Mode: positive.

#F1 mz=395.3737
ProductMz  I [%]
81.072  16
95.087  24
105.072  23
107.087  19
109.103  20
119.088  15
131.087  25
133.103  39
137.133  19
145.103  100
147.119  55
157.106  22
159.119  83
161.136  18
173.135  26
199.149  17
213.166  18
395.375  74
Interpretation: By mass alone: 137.133 C10H17+, 109.103 C8H13+, 107.087 C8H11+, 95.087 C7H11+. No confident formula. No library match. RT 466 s.

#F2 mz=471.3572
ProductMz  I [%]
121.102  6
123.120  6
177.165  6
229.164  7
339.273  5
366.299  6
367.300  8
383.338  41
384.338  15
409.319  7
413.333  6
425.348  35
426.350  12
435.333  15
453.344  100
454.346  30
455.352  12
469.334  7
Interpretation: Best ion formula, uncertain: C29H47N2O3+. This scan alone may not settle the call. Confidence 0.86. RT 471 s.
Fragment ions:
  453.344 = C29H45N2O2+
  435.333 = C29H43N2O+
  409.319 = C27H41N2O+
  366.299 = C22H40NO3+
  177.165 = C13H21+
  121.102 = C9H13+

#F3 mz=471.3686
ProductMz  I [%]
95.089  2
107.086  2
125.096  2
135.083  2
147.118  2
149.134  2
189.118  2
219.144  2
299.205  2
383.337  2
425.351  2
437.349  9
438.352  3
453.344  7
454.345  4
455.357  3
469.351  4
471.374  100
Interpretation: Losses from the precursor: NH3 to 454.345. By mass alone: 149.134 C11H17+. No confident formula. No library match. RT 476 s.

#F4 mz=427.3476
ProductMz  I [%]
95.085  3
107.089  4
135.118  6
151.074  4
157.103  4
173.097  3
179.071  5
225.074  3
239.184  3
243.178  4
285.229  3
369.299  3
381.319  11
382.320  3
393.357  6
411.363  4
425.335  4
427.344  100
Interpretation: Losses from the precursor: H2S to 393.357. By mass alone: 135.118 C10H15+. No confident formula. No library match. RT 477 s.

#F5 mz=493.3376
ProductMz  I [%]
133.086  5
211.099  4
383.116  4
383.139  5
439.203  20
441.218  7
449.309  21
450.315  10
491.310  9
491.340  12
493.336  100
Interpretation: Best ion formula, uncertain: C29H46N2NaO3+. This ion alone may not settle the call. RT 483 s.

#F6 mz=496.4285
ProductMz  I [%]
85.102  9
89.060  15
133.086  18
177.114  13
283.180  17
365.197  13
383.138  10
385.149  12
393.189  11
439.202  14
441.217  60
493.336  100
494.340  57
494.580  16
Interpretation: By mass alone: 89.060 C4H9O2+, 85.102 C6H13+. Often a marker: 89.060 (polyethylene glycol unit); isomers are possible. No confident formula. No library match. RT 485 s.

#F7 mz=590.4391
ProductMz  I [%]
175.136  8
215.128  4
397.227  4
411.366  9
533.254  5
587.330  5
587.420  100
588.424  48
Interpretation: Formula candidates: C35H60NO6+ (80% of fragment height). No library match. RT 502 s.

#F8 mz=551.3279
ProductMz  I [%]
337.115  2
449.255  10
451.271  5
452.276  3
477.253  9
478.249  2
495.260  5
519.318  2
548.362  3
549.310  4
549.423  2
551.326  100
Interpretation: Ion C33H44FN2O4+, likely [M+H]+ of C33H43FN2O4; structure open. This scan alone may not settle the call. Confidence 0.70. RT 505 s.
Fragment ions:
  551.326 = C33H44FN2O4+ precursor
  519.318 = C32H43N2O4+
  477.253 = C29H34FN2O3+
  451.271 = C31H35N2O+
  337.115 = C19H17N2O4+
Structure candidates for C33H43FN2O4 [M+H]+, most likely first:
  Cc1nc2c(cc(C3CCC(C)(C)CC3)n2C)c(-c2cc(F)c3c(c2C)CCCO3)c1C(OC(C)(C)C)C(=O)O: 0.27
  none of these: 0.73

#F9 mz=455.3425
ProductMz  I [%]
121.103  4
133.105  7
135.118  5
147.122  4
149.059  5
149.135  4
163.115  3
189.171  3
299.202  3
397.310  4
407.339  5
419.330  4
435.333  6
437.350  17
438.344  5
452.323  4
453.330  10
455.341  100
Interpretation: Losses from the precursor: HF to 435.333, CH4S to 407.339. By mass alone: 149.135 C11H17+, 135.118 C10H15+, 121.103 C9H13+. No confident formula. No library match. RT 505 s.

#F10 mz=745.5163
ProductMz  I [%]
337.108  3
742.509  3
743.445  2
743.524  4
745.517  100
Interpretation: Best ion formula, uncertain: C38H74NaO12+. This ion alone may not settle the call. RT 506 s.

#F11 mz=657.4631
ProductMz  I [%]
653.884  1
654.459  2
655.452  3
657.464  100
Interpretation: Best ion formula, uncertain: C34H66NaO10+. This scan alone may not settle the call. RT 508 s.

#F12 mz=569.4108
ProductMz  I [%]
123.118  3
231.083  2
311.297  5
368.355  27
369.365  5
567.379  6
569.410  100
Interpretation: By mass alone: 123.118 C9H15+. Formula candidates: C38H53N2O2+ (84% of fragment height). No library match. RT 512 s.

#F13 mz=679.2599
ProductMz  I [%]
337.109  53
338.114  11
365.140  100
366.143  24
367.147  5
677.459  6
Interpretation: Formula candidates: C33H43O15+ (74% of fragment height). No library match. RT 522 s.

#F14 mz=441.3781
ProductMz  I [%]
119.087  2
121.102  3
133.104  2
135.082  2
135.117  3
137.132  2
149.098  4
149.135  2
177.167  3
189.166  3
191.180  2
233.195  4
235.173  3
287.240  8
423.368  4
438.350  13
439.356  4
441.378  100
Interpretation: Best ion formula, uncertain: C30H49O2+. This scan alone may not settle the call. RT 533 s.

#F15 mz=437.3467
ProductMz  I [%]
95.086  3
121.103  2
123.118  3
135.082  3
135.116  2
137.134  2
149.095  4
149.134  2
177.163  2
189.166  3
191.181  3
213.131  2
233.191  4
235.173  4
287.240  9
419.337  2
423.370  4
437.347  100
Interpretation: Ion C30H45O2+, likely [M+H]+ of C30H44O2; structure open. This scan alone may not settle the call. Confidence 0.77. RT 533 s.
Fragment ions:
  437.347 = C30H45O2+ precursor
  287.240 = C20H31O+
  233.191 = C16H25O+
  191.181 = C14H23+
  189.166 = C14H21+
  177.163 = C13H21+
  149.134 = C11H17+
  149.095 = C10H13O+
  137.134 = C10H17+
  135.116 = C10H15+
  135.082 = C9H11O+
  123.118 = C9H15+
  121.103 = C9H13+
  95.086 = C7H11+
Structure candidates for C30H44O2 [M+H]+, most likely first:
  CC1CCC2(C)CCC3(C)C(=CC(=O)C4C5(C)C=CC(=O)C(C)(C)C5CCC43C)C2C1C (in silico): 0.09
  CC1(C)CCC2(C)CCC3(C)C(=CC(=O)C4C5(C)C=CC(=O)C(C)(C)C5CCC43C)C2C1 (in silico): 0.09
  none of these: 0.82

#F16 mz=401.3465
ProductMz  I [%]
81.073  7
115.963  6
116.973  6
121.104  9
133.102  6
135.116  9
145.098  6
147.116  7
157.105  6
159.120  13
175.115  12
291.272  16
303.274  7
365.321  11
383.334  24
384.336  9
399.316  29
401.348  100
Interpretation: Losses from the precursor: H2O to 383.334. No confident formula. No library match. RT 535 s.

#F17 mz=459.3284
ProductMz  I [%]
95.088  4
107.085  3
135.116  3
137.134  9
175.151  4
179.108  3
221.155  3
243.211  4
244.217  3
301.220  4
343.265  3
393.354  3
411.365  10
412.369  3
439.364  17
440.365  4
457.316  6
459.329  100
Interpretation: Best ion formula, uncertain: C30H44NaO2+. This ion alone may not settle the call. RT 536 s.

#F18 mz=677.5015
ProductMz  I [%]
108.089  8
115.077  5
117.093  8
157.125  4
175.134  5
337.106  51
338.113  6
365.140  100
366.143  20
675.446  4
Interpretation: Best ion formula, uncertain: C37H70N2NaO7+. This scan alone may not settle the call. RT 541 s.

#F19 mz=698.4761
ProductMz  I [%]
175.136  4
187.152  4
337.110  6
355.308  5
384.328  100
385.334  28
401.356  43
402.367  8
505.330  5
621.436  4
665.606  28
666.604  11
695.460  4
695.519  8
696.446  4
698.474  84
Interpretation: Ion C38H69NO8P+, likely [M+H]+ of C38H68NO8P; structure open. This scan alone may not settle the call. Confidence 0.76. RT 545 s.
Fragment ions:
  698.474 = C38H69NO8P+ precursor
  505.330 = C26H50O7P+
  385.334 = C23H45O4+
  384.328 = C26H42NO+

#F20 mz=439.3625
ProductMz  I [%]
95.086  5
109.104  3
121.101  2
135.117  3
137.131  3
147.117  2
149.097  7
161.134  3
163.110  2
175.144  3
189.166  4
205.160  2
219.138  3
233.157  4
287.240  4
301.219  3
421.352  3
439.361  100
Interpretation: Ion C30H47O2+, likely [M+H]+ of C30H46O2; structure open. This scan alone may not settle the call. Confidence 0.85. RT 546 s.
Fragment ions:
  439.361 = C30H47O2+ precursor
  421.352 = C30H45O+
  301.219 = C20H29O2+
  287.240 = C20H31O+
  219.138 = C14H19O2+
  205.160 = C14H21O+
  189.166 = C14H21+
  161.134 = C12H17+
  149.097 = C10H13O+
  147.117 = C11H15+
  137.131 = C10H17+
  135.117 = C10H15+
  121.101 = C9H13+
  95.086 = C7H11+
Structure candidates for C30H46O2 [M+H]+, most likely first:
  Olean-12-ene-3,11-dione, CC1(C)CCC2(C)CCC3(C)C(=CC(=O)C4C5(C)CCC(=O)C(C)(C)C5CCC43C)C2C1: 0.21
  CC1CCC2(C)CCC3(C)C(=CC(=O)C4C5(C)CCC(=O)C(C)(C)C5CCC43C)C2C1C: 0.12
  CC1(CO)CCC2(C)CCC3(C)C(=CC(=O)C4C5(C)CC=CC(C)(C)C5CCC43C)C2C1: 0.09
  none of these: 0.58

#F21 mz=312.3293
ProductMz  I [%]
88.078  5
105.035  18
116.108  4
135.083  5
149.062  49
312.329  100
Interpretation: Composition C20H42NO+; not identified further. This scan alone may not settle the call. RT 548 s.

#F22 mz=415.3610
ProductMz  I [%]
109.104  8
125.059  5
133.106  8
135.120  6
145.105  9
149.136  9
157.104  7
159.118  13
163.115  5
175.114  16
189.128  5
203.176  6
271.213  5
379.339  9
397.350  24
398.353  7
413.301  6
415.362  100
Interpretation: Ion C28H47O2+, likely [M+H]+ of C28H46O2; structure open. Likely class: Steroids and steroid derivatives. This scan alone may not settle the call. Confidence 0.76. RT 548 s.
Fragment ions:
  415.362 = C28H47O2+ precursor
  397.350 = C28H45O+
  379.339 = C28H43+
  189.128 = C13H17O+
  175.114 = C12H15O+
  159.118 = C12H15+
  125.059 = C7H9O2+
Structure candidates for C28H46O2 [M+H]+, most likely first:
  CC(C)C(C)CCC(C)C1CCC2C3C(C=O)=C4CC(O)CCC4(C)C3CCC12C: 0.18
  CCC(CCCC1CCC2C3C(=O)C=C4CC(O)CCC4(C)C3CCC12C)C(C)C: 0.09
  7-Ketocampesterol, CC(C)C(C)CCC(C)C1CCC2C3C(=O)C=C4CC(O)CCC4(C)C3CCC12C: 0.07
  CC(CCCC(C)(C)C)C1CCC2C3C(=O)C=C4CC(O)CCC4(C)C3CCC12C: 0.05
  none of these: 0.61

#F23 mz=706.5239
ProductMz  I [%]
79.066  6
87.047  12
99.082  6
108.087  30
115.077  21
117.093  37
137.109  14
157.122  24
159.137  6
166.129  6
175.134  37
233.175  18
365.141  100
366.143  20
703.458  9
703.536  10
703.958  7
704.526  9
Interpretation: By mass alone: 137.109 C8H13N2+, 115.077 C6H11O2+. No confident formula. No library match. RT 551 s.

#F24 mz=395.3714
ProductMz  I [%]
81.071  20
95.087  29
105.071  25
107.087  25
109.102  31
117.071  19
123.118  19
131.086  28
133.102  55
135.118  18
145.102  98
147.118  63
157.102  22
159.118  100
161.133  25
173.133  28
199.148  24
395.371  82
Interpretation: Best ion formula, uncertain: C29H47+. Likely class: Steroids and steroid derivatives. This scan alone may not settle the call. Confidence 0.86. RT 554 s.
Fragment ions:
  395.371 = C29H47+ precursor
  199.148 = C15H19+
  173.133 = C13H17+
  161.133 = C12H17+
  159.118 = C12H15+
  157.102 = C12H13+
  147.118 = C11H15+
  145.102 = C11H13+
  135.118 = C10H15+
  133.102 = C10H13+
  131.086 = C10H11+
  123.118 = C9H15+
  117.071 = C9H9+
  109.102 = C8H13+
  107.087 = C8H11+
  105.071 = C8H9+
  95.087 = C7H11+
  81.071 = C6H9+
Structure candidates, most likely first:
  Ikshusterol, CCC(CCC(C)C1CCC2C3C(O)C=C4CC(O)CCC4(C)C3CCC12C)C(C)C as [M+H-2H2O]+: 0.15
  Stigmast-4-ene-3,6-diol, CCC(CCC(C)C1CCC2C3CC(O)C4=CC(O)CCC4(C)C3CCC12C)C(C)C as [M+H-2H2O]+: 0.04
  CCC(CCC(C)C1CCC2C3C=CC4=CC=CCC4(C)C3CCC12C)C(C)C as [M+H]+: 0.03
  none of these: 0.78

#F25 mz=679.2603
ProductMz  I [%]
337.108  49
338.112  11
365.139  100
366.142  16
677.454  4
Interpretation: Formula candidates: C33H43O15+ (79% of fragment height). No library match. RT 559 s.

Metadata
Species: Homo sapiens
Mass spectrometer: maXis
Preparation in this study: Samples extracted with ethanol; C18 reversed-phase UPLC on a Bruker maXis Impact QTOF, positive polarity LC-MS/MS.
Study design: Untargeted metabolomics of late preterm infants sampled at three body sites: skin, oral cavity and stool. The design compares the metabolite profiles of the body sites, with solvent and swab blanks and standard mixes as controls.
Material: skin swab
Clinical group: healthy late preterm infant
Method: C18 RP-UPLC maXis Impact positive mode
